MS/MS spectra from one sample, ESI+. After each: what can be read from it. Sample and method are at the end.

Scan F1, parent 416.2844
133.0851 100% (C6H13O3+) | 89.0590 72% (C4H9O2+) | 177.1111 30% (C8H17O4+) | 371.2254 17% (C16H35O9+ loss of C2H7N) | 134.0884 8% | 107.0696 5% (C4H11O3+) | 327.1997 4% (C14H31O8+ loss of C4H11NO) | 372.2285 4% | 283.1740 4% | 221.1374 4% | 90.0622 4% | 178.1144 3% | 239.1473 3% | 87.0434 3%
Annotation: C18H42NO9+; most likely C18H38O9 as [M+NH4]+. No structure assigned. Class: Organooxygen compounds. Eluted at 192 s.
Chance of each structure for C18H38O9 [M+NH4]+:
  3,6,9,12,15,18,21,24-octaoxahexacosan-1-ol, CCOCCOCCOCCOCCOCCOCCOCCOCCO: 41%
  not listed: 59%

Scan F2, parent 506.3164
133.0852 100% (C6H13O3+) | 89.0592 65% (C4H9O2+) | 488.1906 28% | 145.0849 21% (C7H13O3+) | 177.1104 19% (C8H17O4+) | 218.1005 17% (C9H16NO5+) | 101.0584 10% (C5H9O2+) | 474.1394 10% | 62.0908 10% | 487.8953 9% | 462.2209 9% | 193.0480 9% (C10H9O4+) | 81.9044 9% | 319.3508 9%
Annotation: Ion formula probably C21H48NO12+. Another ion of the same compound would help confirm this. Eluted at 206 s.

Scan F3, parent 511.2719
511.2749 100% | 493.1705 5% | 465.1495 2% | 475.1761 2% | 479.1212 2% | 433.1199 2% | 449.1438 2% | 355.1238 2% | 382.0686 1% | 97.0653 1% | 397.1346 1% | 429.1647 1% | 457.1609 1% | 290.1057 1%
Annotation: Formula: undetermined. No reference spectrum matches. Eluted at 209 s.

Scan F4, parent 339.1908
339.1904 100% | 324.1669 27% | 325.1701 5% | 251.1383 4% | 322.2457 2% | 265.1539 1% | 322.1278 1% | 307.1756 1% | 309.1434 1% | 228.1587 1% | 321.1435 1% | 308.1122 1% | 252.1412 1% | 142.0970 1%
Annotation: Ranked ion formulas (unconfirmed): C17H27N2O5+ (63% of fragment height). The first would be C17H26N2O5 as [M+H]+. If C17H27N2O5+: peaks explained: 265.1539 C14H21N2O3+, 251.1383 C13H19N2O3+. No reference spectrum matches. Eluted at 212 s.

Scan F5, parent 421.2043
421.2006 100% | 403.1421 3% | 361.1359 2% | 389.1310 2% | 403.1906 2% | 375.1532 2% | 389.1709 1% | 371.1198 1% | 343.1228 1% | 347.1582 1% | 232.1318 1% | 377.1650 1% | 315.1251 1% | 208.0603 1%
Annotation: Composition C17H34NaO10+; not identified further. Another ion of the same compound would help confirm this. Eluted at 213 s.

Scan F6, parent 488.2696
103.0384 100% (C4H7O3+) | 133.0854 24% (C6H13O3+) | 147.0647 22% (C6H11O4+) | 87.0434 21% (C4H7O2+) | 89.0592 16% (C4H9O2+) | 131.0696 10% (C6H11O3+) | 235.1177 10% | 103.0746 10% (C5H11O2+) | 191.0910 9% (C8H15O5+) | 175.0959 7% (C8H15O4+) | 163.0964 7% (C7H15O4+) | 470.1874 6% | 104.0422 5% | 177.1115 4% (C8H17O4+)
Annotation: C20H42NO12+; most likely C20H38O12 as [M+NH4]+. No structure assigned. Eluted at 214 s.
Chance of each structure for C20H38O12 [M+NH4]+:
  CCOC(=O)COCCOCCOCCOCCOCCOCCOCCOCC(=O)O (in silico): 15%
  COC(=O)CCOCCOCCOCCOCCOCCOCCOCCOCC(=O)O: 13%
  COC(=O)COCCOCCOCCOCCOCCOCCOCCOCC(=O)OC: 4%
  CC(=O)OCCOCCOCCOCCOCCOCCOCCOCCOCC(=O)O: 3%
  not listed: 65%

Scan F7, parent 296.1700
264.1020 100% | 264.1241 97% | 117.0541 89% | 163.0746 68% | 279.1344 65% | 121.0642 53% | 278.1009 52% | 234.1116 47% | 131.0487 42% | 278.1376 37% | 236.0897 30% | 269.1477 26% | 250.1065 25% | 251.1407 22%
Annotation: Low-mass fragments fit 117.0541 C5H9O3+. Formula: undetermined. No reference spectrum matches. Eluted at 215 s.

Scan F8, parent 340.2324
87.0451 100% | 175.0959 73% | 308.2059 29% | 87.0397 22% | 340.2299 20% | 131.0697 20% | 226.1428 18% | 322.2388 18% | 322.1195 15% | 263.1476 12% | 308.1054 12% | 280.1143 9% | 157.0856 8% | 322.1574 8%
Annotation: Ion formula probably C15H34NO7+. A better scan would help confirm this. Eluted at 217 s.

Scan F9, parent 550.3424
133.0852 100% (C6H13O3+) | 89.0591 81% (C4H9O2+) | 532.1745 25% | 177.1113 24% (C8H17O4+) | 145.0846 17% (C7H13O3+) | 173.1274 12% | 500.1584 12% | 101.0589 12% (C5H9O2+) | 472.1563 9% | 426.1570 9% | 221.1355 8% | 201.1236 8% | 354.1398 7% | 123.0309 7%
Annotation: [M+NH4]+ of C23H48O13; a weak lead is OCCOCCOCCOCC(COCCOCCO)(COCCOCCO)COCCOCCO or something close to it. Eluted at 219 s.

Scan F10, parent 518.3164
103.0384 100% (C4H7O3+) | 133.0853 92% (C6H13O3+) | 89.0593 77% (C4H9O2+) | 110.0959 69% | 500.2070 40% | 87.0433 37% (C4H7O2+) | 177.1111 28% (C8H17O4+) | 117.0545 23% (C5H9O3+) | 147.0652 21% (C6H11O4+) | 131.0704 20% (C6H11O3+) | 500.1543 19% | 486.1902 19% | 184.0736 18% | 486.1468 16%
Annotation: Composition C22H48NO12+; not identified further. A better scan would help confirm this. Eluted at 225 s.

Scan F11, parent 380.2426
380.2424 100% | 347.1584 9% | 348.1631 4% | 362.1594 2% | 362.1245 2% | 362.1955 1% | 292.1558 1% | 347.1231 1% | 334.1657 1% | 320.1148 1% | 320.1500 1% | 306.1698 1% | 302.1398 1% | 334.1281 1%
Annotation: Ion formula probably C21H34NO5+. Eluted at 229 s.

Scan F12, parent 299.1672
299.1660 100% (precursor) | 173.1318 15% (C13H17+ loss of C3H10O3S) | 123.1163 10% (C9H15+ loss of C7H12O3S) | 143.0157 8% (C6H7O2S+ loss of C10H20O) | 131.0156 7% (C5H7O2S+ loss of C11H20O) | 233.1529 6% (C15H21O2+ loss of CH6OS) | 163.0748 6% (C10H11O2+ loss of C6H16OS) | 95.0850 6% (C7H11+) | 163.1475 5% (C12H19+ loss of C4H8O3S) | 107.0850 5% (C8H11+ loss of C8H16O3S) | 149.1319 5% (C11H17+ loss of C5H10O3S) | 121.1006 4% (C9H13+ loss of C7H14O3S) | 187.1476 4% (C14H19+ loss of C2H8O3S) | 93.0693 4% (C7H9+)
Annotation: Ion formula probably C16H27O3S+. Eluted at 230 s.

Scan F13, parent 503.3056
89.0591 100% (C4H9O2+ from *CCOCCO) | 133.0853 86% (C6H13O3+ from *CCOCCOCCO) | 485.1890 21% | 177.1113 14% (C8H17O4+ from *CCOCCOCCOCCO) | 87.0435 14% (C4H7O2+) | 457.1613 10% | 459.2157 8% | 471.1805 8% | 485.1456 8% | 471.1385 8% | 165.0916 7% | 439.1460 7% | 86.0962 6% | 129.0546 6% (C6H9O3+)
Annotation: [M+H]+ of C22H46O12, probably undecaethylene glycol, OCCOCCOCCOCCOCCOCCOCCOCCOCCOCCOCCO. Class: Organooxygen compounds. Eluted at 233 s.
Chance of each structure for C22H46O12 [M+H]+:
  undecaethylene glycol, OCCOCCOCCOCCOCCOCCOCCOCCOCCOCCOCCO: 83%
  not listed: 17%

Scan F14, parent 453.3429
453.3416 100% (precursor) | 435.3312 91% (C24H43N4O3+ loss of H2O) | 322.2475 30% (C18H32N3O2+ loss of C6H13NO2) | 436.3343 25% | 209.1641 10% (C12H21N2O+) | 340.2575 8% (C18H34N3O3+ loss of C6H11NO) | 228.1587 6% (C12H22NO3+) | 323.2516 6% | 226.1907 3% | 114.0907 3% | 227.1747 3% | 339.2741 2%
Annotation: [M+H]+ of C24H44N4O4; best candidate, uncertain: O=C1CCCCCNC(=O)CCCCCNC(=O)CCCCCNC(=O)CCCCCN1. Class: Lactams. Eluted at 237 s.
Chance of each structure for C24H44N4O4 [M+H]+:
  O=C1CCCCCNC(=O)CCCCCNC(=O)CCCCCNC(=O)CCCCCN1: 65%
  not listed: 35%

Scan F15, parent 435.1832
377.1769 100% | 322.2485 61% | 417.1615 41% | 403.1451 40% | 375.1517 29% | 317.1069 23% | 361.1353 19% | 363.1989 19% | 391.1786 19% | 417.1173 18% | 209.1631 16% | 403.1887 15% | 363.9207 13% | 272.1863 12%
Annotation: Ion formula probably C17H32NaO11+. Another ion of the same compound would help confirm this. Eluted at 241 s.

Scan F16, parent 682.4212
133.0853 100% (C6H13O3+) | 89.0591 74% (C4H9O2+) | 177.1115 26% (C8H17O4+) | 101.0591 10% (C5H9O2+) | 87.0435 9% (C4H7O2+) | 145.0851 7% (C7H13O3+) | 107.0697 6% (C4H11O3+) | 131.0694 5% (C6H11O3+) | 242.1012 3% | 171.1010 3% | 189.1121 3% | 127.0748 2% | 99.0434 2% | 221.1377 2%
Annotation: C29H64NO16+; most likely C29H60O16 as [M+NH4]+. No structure assigned. Eluted at 244 s.
Chance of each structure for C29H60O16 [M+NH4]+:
  OCCOCCOCCOCCOCCOCCOCCOCC(O)COCCOCCOCCOCCOCCOCCO (in silico): 9%
  COC(O)COCCOCCOCCOCCOCCOCCOCCOCCOCCOCCOCCOCCOCCO: 5%
  OCCOCCOCCOCCOCCOCCOCC(O)CC(O)COCCOCCOCCOCCOCCOCCO (in silico): 3%
  not listed: 83%

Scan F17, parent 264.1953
264.1947 100% (precursor) | 172.1325 14% (C9H18NO2+ loss of C7H8) | 91.0537 8% (C7H7+ loss of C9H19NO2) | 246.1112 3% | 232.1325 2% | 236.1272 2% | 232.0964 2% | 232.0589 2% | 204.0993 1% | 246.1472 1% | 129.0905 1% (C7H13O2+ loss of C9H13N) | 218.1156 1% | 190.0486 1% | 246.0753 1%
Annotation: Ion formula probably C16H26NO2+. Eluted at 244 s.

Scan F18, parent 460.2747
117.0539 100% (C5H9O3+) | 133.0852 35% (C6H13O3+ from *CCOCCOCCO) | 89.0591 26% (C4H9O2+ from *CCOCCO) | 161.0797 13% (C7H13O4+) | 177.1113 8% (C8H17O4+ from *CCOCCOCCOCCO) | 175.0945 2% | 146.8804 2%
Annotation: [M+NH4]+ of C19H38O11, probably COC(=O)COCCOCCOCCOCCOCCOCCOCCOCCO. Class: Carboxylic acids and derivatives. Eluted at 248 s.
Chance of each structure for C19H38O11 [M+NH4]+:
  COC(=O)COCCOCCOCCOCCOCCOCCOCCOCCO: 74%
  O=C(O)CCOCCOCCOCCOCCOCCOCCOCCOCCO: 5%
  not listed: 21%

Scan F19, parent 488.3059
117.0540 100% (C5H9O3+) | 133.0856 31% (C6H13O3+) | 89.0589 22% (C4H9O2+) | 470.1875 19% | 189.0827 11% | 177.1109 11% (C8H17O4+) | 161.0796 8% (C7H13O4+) | 478.4232 8% | 480.3380 8% | 92.1066 8% | 184.1499 8% | 68.8795 7% | 220.1768 7% | 157.0180 7%
Annotation: Ion formula probably C21H46NO11+. Eluted at 249 s.

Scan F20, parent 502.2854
117.0541 100% (C5H9O3+) | 103.0384 44% (C4H7O3+) | 113.0593 21% (C6H9O2+) | 484.2107 19% | 133.0859 15% (C6H13O3+) | 484.1552 12% | 89.0595 11% (C4H9O2+) | 161.0811 11% (C7H13O4+) | 470.1491 11% | 99.0438 11% (C5H7O2+) | 158.0806 11% (C7H12NO3+) | 159.0652 11% (C7H11O4+) | 86.0964 10% | 87.0439 10% (C4H7O2+)
Annotation: Ion formula probably C21H44NO12+. Class: Carboxylic acids and derivatives. Eluted at 253 s.
Chance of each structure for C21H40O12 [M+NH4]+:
  COC(=O)COCCOCCOCCOCCOCCOCCOCCOCCOC(C)=O: 5%
  COC(=O)CCOCCOCCOCCOCCOCCOCCOCCOCC(=O)OC: 4%
  COC(=O)CCOCCOCCOCCOCCOCCOCCOCCOCCC(=O)O: 3%
  CC(=O)OCCOCCOCCOCCOCCOCCOCCOCCOCCC(=O)O: 3%
  not listed: 85%

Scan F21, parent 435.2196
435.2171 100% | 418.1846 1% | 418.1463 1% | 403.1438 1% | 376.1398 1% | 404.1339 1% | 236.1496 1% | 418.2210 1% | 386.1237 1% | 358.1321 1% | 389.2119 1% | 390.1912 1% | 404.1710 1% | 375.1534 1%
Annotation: Composition C18H36NaO10+; not identified further. Another ion of the same compound would help confirm this. Eluted at 254 s.

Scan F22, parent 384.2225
117.0540 100% (C5H9O3+) | 161.0802 12% (C7H13O4+) | 366.1544 5% | 352.1336 5% | 339.1635 4% (C14H27O9+ loss of C2H7N) | 118.0573 4% | 306.1315 4% | 334.1269 3% | 59.0487 3% | 292.1157 3% | 349.1283 2% | 241.0021 2% | 367.1301 2% | 367.1549 2%
Annotation: C16H34NO9+; most likely C16H30O9 as [M+NH4]+. No structure assigned. A better scan would help confirm this. Eluted at 257 s.
Chance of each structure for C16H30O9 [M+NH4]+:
  CCOC(=O)CCOCCOCCOCCOCCOCC(=O)OC: 35%
  not listed: 65%

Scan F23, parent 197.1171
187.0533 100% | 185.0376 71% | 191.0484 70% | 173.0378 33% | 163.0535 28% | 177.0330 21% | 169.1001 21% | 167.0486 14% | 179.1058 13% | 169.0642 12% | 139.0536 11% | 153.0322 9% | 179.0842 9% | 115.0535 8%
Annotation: Composition C11H17O3+; not identified further. A better scan would help confirm this. Eluted at 259 s.

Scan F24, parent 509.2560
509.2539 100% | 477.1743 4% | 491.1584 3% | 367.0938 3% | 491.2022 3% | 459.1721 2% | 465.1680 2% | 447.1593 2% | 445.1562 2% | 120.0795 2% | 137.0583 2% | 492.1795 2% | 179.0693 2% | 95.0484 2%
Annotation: Low-mass fragments fit 95.0484 C6H7O+. Formula: undetermined. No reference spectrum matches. Eluted at 261 s.

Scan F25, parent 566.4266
566.4218 100% (precursor) | 548.4141 79% (C30H54N5O4+ loss of H2O) | 435.3298 26% (C24H43N4O3+ loss of C6H13NO2) | 322.2482 22% (C18H32N3O2+) | 144.0651 18% (C6H10NO3+) | 209.1639 15% (C12H21N2O+) | 184.0727 12% | 341.2415 9% (C18H33N2O4+) | 453.3387 7% | 339.2750 6% | 534.1472 6% | 228.1590 6% (C12H22NO3+) | 269.1117 5% (C12H17N2O5+) | 248.0891 5%
Annotation: C30H56N5O5+; most likely C30H55N5O5 as [M+H]+. No structure assigned. Eluted at 262 s.
Chance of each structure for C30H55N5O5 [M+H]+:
  O=C1CCCCCNC(=O)CCCCCNC(=O)CCCCCNC(=O)CCCCCNC(=O)CCCCCN1: 45%
  not listed: 55%

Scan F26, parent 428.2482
117.0540 100% (C5H9O3+) | 161.0802 13% (C7H13O4+) | 118.0574 7% | 383.0594 6% | 59.0487 3% | 385.0569 2%
Annotation: [M+NH4]+ of C18H34O10; best candidate, uncertain: CCOC(=O)CCOCCOCCOCCOCCOCCOCC(=O)OC. Eluted at 271 s.
Chance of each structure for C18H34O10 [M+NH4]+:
  CCOC(=O)CCOCCOCCOCCOCCOCCOCC(=O)OC: 51%
  not listed: 49%

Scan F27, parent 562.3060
117.0540 100% (C5H9O3+) | 103.0384 53% (C4H7O3+) | 544.2198 18% | 89.0589 18% (C4H9O2+) | 161.0802 17% (C7H13O4+) | 133.0850 17% (C6H13O3+) | 87.0437 15% (C4H7O2+) | 99.0434 12% (C5H7O2+) | 184.0722 11% (C9H12O4+•) | 530.1596 11% | 498.1777 9% | 131.0698 9% (C6H11O3+) | 147.0650 8% (C6H11O4+) | 153.0541 8% (C8H9O3+)
Annotation: [M+NH4]+ of C23H44O14; best candidate, uncertain: COC(=O)COCCOCCOCCOCCOCCOCCOCCOCCOCCOCC(=O)O. Eluted at 275 s.
Chance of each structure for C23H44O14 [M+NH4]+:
  COC(=O)COCCOCCOCCOCCOCCOCCOCCOCCOCCOCC(=O)O: 57%
  not listed: 43%

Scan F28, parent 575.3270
117.0542 100% (C5H9O3+) | 89.0593 26% (C4H9O2+) | 133.0855 18% (C6H13O3+) | 161.0806 7% (C7H13O4+) | 59.0488 6% (C3H7O+) | 87.0439 5% (C4H7O2+) | 543.1942 3% | 418.1130 2% | 177.1117 2%
Annotation: [M+H]+ of C25H50O14; best candidate, uncertain: COC(=O)COCCOCCOCCOCCOCCOCCOCCOCCOCCOCCOCCO. Class: Carboxylic acids and derivatives. Eluted at 278 s.
Chance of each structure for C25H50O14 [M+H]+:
  COC(=O)COCCOCCOCCOCCOCCOCCOCCOCCOCCOCCOCCO: 67%
  not listed: 33%

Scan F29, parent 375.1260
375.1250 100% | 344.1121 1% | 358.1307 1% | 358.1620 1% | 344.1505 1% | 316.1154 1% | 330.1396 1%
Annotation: Ion formula probably C14H24NaO10+. Another ion of the same compound would help confirm this. Eluted at 280 s.

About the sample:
Source given for the study: environmental samples
Acquired on: LTQ Orbitrap Elite
Site: Imperial Beach
Method: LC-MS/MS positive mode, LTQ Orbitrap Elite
Latitude and longitude as deposited: 32.58 N, 117.13 W
Material: seawater or river water
Setting: surf zone
Extract: PPL solid-phase extraction
Project: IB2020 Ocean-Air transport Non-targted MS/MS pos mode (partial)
